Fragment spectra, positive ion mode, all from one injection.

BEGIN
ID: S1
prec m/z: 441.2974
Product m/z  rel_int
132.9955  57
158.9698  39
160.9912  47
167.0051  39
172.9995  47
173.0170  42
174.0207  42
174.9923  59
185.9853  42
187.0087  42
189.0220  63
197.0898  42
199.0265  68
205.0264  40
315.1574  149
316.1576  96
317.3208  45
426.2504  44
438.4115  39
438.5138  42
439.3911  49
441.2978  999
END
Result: Best ion formula, uncertain: C26H42NaO4+. This spectrum alone may not be enough to confirm it. Eluted at 668 s.

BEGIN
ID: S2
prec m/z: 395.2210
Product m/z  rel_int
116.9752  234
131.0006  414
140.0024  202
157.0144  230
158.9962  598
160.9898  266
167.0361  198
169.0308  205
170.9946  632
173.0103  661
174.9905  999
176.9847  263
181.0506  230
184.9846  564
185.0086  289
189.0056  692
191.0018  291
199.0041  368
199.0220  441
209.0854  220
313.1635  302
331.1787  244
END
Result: Reads as metal adduct ion. This scan alone may not settle the call. Estimated probability 0.57. Eluted at 670 s.

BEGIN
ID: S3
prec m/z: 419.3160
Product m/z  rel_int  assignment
64.0331  79
105.0669  66
121.0370  81
125.1254  75
132.0789  68
149.0234  999  C8H5O3+
149.0500  63
150.0241  201
162.9862  68
168.9371  62
170.9973  62
176.9856  91
184.1167  69
215.9552  71
228.0647  63
229.0714  75
290.0014  63
317.0834  62
320.9746  66
321.1420  64
356.9957  67
417.3688  70
END
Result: Best ion formula, uncertain: C26H43O4+. Class: Benzene and substituted derivatives. Estimated probability 0.60. Eluted at 678 s.

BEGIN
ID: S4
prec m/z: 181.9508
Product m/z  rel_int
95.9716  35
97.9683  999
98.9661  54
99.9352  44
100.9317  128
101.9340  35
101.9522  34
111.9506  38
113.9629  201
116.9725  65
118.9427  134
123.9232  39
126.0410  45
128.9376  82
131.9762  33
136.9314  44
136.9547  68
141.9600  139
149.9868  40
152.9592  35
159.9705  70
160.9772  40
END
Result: Reads as inorganic or metal-containing ion. Estimated probability 0.80. Eluted at 734 s.

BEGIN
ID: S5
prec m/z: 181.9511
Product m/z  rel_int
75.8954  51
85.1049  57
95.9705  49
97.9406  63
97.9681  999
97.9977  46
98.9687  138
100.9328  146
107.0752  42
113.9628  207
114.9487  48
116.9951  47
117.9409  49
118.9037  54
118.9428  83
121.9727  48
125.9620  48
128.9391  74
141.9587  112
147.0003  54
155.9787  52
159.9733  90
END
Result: Reads as inorganic or metal-containing ion. Estimated probability 0.80. Eluted at 736 s.

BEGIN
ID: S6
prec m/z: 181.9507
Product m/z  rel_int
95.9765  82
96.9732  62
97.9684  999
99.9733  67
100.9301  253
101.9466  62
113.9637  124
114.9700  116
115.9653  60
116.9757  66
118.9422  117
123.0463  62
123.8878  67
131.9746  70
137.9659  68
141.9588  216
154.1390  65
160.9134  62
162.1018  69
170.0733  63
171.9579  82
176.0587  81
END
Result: Reads as inorganic or metal-containing ion. This scan alone may not settle the call. Estimated probability 0.78. Eluted at 737 s.

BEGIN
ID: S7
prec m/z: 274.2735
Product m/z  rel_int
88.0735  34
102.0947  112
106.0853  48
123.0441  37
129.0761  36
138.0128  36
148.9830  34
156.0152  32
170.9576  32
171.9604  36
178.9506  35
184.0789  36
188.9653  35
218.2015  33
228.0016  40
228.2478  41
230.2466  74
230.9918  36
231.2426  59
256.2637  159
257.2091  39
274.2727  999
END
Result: Best ion formula, uncertain: C16H36NO2+. Eluted at 838 s.

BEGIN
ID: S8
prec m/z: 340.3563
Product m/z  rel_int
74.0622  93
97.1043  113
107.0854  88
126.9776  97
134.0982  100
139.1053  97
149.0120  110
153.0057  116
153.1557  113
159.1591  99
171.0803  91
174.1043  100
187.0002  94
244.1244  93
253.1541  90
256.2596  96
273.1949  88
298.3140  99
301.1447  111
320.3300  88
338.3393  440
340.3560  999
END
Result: Candidate ion formulas, none certain: C22H46NO+ (38% of fragment height). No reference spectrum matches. Eluted at 897 s.

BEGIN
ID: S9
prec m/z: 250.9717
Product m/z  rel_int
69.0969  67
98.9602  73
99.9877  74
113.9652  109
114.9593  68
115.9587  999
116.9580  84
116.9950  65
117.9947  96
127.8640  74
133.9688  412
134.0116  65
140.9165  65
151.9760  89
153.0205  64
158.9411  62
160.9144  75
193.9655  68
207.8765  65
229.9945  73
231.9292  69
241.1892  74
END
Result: Candidate ion formulas, none certain: C7H8ClN2O2S2+ (56% of fragment height). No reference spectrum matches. Eluted at 956 s.

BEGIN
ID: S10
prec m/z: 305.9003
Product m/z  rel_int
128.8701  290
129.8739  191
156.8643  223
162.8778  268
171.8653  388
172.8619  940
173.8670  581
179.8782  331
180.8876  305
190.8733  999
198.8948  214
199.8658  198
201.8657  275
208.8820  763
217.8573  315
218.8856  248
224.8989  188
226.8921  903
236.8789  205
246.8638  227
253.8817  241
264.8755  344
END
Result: Reads as inorganic or metal-containing ion. This scan alone may not settle the call. Estimated probability 0.74. Eluted at 967 s.

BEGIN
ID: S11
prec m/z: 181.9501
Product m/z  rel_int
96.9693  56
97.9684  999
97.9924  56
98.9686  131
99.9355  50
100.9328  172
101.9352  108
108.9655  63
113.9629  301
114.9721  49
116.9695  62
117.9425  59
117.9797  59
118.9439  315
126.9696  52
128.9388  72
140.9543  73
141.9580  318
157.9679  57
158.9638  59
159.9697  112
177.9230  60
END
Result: Reads as inorganic or metal-containing ion. Estimated probability 0.80. Eluted at 973 s.

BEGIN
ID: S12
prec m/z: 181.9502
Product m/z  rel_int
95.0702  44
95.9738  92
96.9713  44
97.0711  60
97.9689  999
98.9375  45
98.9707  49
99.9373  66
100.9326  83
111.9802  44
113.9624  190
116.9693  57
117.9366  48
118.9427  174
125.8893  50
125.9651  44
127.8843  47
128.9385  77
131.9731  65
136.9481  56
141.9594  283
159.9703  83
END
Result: Reads as inorganic or metal-containing ion. Estimated probability 0.80. Eluted at 974 s.

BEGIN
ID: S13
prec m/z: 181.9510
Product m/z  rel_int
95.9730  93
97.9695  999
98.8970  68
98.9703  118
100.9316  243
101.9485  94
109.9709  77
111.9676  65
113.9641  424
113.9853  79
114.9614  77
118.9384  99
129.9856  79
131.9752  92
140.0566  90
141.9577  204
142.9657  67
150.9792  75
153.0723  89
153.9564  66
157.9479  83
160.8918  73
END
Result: Reads as inorganic or metal-containing ion. Estimated probability 0.80. Eluted at 978 s.

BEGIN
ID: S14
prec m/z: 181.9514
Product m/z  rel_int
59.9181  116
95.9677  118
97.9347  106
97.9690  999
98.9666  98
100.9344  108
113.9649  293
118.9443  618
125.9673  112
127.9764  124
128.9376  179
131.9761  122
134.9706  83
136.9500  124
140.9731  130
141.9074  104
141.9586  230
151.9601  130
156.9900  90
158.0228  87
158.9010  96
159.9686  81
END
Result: Reads as inorganic or metal-containing ion. This scan alone may not settle the call. Estimated probability 0.77. Eluted at 991 s.

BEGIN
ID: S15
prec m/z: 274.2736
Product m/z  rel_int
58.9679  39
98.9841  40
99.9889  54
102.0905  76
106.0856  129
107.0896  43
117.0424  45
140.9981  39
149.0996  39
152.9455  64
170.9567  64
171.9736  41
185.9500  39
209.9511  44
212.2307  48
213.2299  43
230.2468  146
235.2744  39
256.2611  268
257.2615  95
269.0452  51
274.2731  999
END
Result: Best ion formula, uncertain: C16H36NO2+. Eluted at 1076 s.

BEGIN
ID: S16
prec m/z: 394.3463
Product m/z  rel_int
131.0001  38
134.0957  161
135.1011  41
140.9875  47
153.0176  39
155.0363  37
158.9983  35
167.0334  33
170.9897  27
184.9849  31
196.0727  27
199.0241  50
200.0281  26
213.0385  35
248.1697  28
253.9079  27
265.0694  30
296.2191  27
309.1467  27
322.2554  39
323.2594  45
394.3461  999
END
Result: Best ion formula, uncertain: C28H44N+. This spectrum alone may not be enough to confirm it. Eluted at 1105 s.

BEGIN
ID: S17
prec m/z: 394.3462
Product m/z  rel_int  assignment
95.0538  10
98.9717  10
100.9575  10
110.1097  10
134.0959  158  C9H12N+
135.1007  47
143.0025  12
145.0162  9
156.1442  10
156.9819  13
157.0142  13
170.9952  19
173.0049  12
174.9939  20
185.0105  14
189.0067  20
211.0359  10
322.2521  37  C23H32N+ loss of C5H12
323.2563  55
324.2693  12  C23H34N+ loss of C5H10
328.2049  10
394.3457  999  C28H44N+ precursor
END
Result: Tentatively DODPA, CC(C)(C)CC(C)(C)c1ccc(Nc2ccc(C(C)(C)CC(C)(C)C)cc2)cc1 or a related isomer (C28H43N, [M+H]+). Estimated probability 0.58. Eluted at 1110 s.
Chance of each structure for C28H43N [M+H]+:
DODPA, CC(C)(C)CC(C)(C)c1ccc(Nc2ccc(C(C)(C)CC(C)(C)C)cc2)cc1, p=41%
other, p=59%

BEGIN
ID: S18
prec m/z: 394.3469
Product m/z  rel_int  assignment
134.0959  140  C9H12N+
135.0994  11
136.1046  12
140.9840  8
145.0117  9
156.9761  13
170.9947  9
174.9876  10
176.9801  10
189.0083  15
201.0339  7
280.7174  9
293.1036  7
299.1958  7
321.1776  8
322.2505  18  C23H32N+ loss of C5H12
323.2601  59
324.2614  21
337.2840  9
349.2458  7
355.1801  7
394.3458  999  C28H44N+ precursor
END
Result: [M+H]+ of C28H43N; best candidate, uncertain: DODPA, CC(C)(C)CC(C)(C)c1ccc(Nc2ccc(C(C)(C)CC(C)(C)C)cc2)cc1. Estimated probability 0.52. Eluted at 1112 s.
Chance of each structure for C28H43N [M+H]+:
DODPA, CC(C)(C)CC(C)(C)c1ccc(Nc2ccc(C(C)(C)CC(C)(C)C)cc2)cc1, p=52%
other, p=48%

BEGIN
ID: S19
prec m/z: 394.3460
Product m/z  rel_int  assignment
133.0861  7
134.0964  193  C9H12N+
135.1001  15
140.9918  6
189.0050  6
211.1339  6
281.2166  8
322.2520  26  C23H32N+ (*C(C)(C)c1ccc(Nc2ccc(C(C)(C)CC(C)(C)C)cc2)cc1)
323.2591  51
324.2659  7
394.3463  999  C28H44N+ precursor
END
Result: [M+H]+ of C28H43N, probably DODPA, CC(C)(C)CC(C)(C)c1ccc(Nc2ccc(C(C)(C)CC(C)(C)C)cc2)cc1. Estimated probability 0.70. Eluted at 1118 s.
Chance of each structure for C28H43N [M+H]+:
DODPA, CC(C)(C)CC(C)(C)c1ccc(Nc2ccc(C(C)(C)CC(C)(C)C)cc2)cc1, p=70%
CCCCCC(C)(C)c1ccc(Nc2ccc(C(C)(C)CCCCC)cc2)cc1, p=12%
CCC(C)(C)C(C)(C)c1ccc(Nc2ccc(C(C)(C)C(C)(C)CC)cc2)cc1, p=4%
other, p=14%

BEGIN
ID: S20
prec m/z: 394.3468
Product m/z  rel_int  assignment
134.0964  194  C9H12N+
135.0994  20
282.2204  6
322.2535  30  C23H32N+ (*C(C)(C)c1ccc(Nc2ccc(C(C)(C)CC(C)(C)C)cc2)cc1)
323.2585  35
324.2609  10
394.3468  999  C28H44N+ precursor
END
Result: [M+H]+ of C28H43N, probably DODPA, CC(C)(C)CC(C)(C)c1ccc(Nc2ccc(C(C)(C)CC(C)(C)C)cc2)cc1. Class: Benzene and substituted derivatives. Estimated probability 0.71. Eluted at 1120 s.
Chance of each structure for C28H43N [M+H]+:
DODPA, CC(C)(C)CC(C)(C)c1ccc(Nc2ccc(C(C)(C)CC(C)(C)C)cc2)cc1, p=71%
CCCCCC(C)(C)c1ccc(Nc2ccc(C(C)(C)CCCCC)cc2)cc1, p=12%
CCC(C)(C)C(C)(C)c1ccc(Nc2ccc(C(C)(C)C(C)(C)CC)cc2)cc1, p=4%
other, p=13%

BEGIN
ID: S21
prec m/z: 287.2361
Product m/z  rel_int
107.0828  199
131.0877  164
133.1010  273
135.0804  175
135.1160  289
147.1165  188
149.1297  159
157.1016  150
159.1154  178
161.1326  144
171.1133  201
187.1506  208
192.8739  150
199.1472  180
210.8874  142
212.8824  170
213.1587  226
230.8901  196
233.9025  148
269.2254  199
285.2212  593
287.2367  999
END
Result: Ion formula C20H31O+; adduct and structure open. Eluted at 1137 s.

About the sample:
Source: Homo sapiens
MS platform: maXis
Study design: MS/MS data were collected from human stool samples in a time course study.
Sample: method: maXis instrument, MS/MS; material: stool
Data set: Human Stool Study from Human Stool
